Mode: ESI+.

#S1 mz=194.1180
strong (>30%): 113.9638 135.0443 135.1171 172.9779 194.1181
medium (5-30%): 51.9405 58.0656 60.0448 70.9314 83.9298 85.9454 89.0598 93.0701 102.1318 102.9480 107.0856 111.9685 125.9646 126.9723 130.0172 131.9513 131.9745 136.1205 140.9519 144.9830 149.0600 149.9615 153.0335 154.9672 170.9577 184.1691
C11H16NO2+; most likely C11H15NO2 as [M+H]+. No structure assigned. This scan alone may not settle the call. Observed at 5.7 min.
Peak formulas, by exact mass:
58.0656 = C3H8N+
60.0448 = C2H6NO+
93.0701 = C7H9+
107.0856 = C8H11+ loss of C3H5NO2
135.0443 = C8H7O2+ loss of C3H9N
135.1171 = C10H15+ loss of CHNO2
149.0600 = C9H9O2+ loss of C2H7N
194.1181 = precursor

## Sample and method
Mass spectrometer: Q Exactive
Run type: blank
Data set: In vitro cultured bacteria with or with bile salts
